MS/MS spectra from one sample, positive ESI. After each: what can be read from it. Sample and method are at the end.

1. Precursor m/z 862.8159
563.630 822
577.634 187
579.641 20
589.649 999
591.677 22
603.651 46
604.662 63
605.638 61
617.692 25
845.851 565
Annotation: Ion formula probably C55H108NO5+. A better scan would help confirm this. tR 72.3 min.

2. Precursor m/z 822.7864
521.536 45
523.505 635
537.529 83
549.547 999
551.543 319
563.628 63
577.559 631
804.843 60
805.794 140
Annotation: Ion formula probably C52H104NO5+. A better scan would help confirm this. tR 72.2 min.

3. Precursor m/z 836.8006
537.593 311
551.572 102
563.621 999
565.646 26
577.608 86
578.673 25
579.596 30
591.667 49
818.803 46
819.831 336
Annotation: Ion formula probably C53H106NO5+. A better scan would help confirm this. tR 72.3 min.

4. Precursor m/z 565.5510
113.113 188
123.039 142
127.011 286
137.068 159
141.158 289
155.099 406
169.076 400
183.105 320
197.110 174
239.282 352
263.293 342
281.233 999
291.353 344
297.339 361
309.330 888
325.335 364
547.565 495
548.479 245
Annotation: Formula: undetermined. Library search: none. tR 72.2 min.

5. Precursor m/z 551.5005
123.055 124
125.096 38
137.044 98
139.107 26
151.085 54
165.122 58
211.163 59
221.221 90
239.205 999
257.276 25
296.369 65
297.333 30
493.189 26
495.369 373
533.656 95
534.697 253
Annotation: Ion formula probably C35H67O4+. A better scan would help confirm this. tR 72.3 min.

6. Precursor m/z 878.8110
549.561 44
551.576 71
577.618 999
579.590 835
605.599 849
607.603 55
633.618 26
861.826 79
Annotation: Ion formula probably C55H108NO6+. A better scan would help confirm this. tR 72.1 min.

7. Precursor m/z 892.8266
551.632 37
563.645 31
565.647 155
577.662 245 C41H85+
579.674 267
591.669 999
592.476 24
593.639 642
605.649 683
607.686 30
619.662 484
633.682 34
875.915 109
Annotation: Ion formula probably C56H110NO6+. tR 72.2 min.

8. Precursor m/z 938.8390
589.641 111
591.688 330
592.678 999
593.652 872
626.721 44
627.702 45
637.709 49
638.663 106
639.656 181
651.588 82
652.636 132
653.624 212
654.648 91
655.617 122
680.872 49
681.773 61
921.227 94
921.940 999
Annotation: Ion formula probably C61H110NO5+. What was isolated is the M+2 isotope of that ion. tR 72.1 min.

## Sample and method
Organism: Homo sapiens
Mass spectrometer: LTQ Orbitrap Velos
Study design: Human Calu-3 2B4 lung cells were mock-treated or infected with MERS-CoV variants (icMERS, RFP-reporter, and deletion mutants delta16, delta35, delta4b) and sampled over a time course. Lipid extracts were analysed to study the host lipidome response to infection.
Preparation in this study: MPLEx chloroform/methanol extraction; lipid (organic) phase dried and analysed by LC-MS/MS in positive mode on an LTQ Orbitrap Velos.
Time: 24 hours
Method: lipidomics, positive mode
Material: Calu-3 2B4 cells
Treatment: mock infection
Study: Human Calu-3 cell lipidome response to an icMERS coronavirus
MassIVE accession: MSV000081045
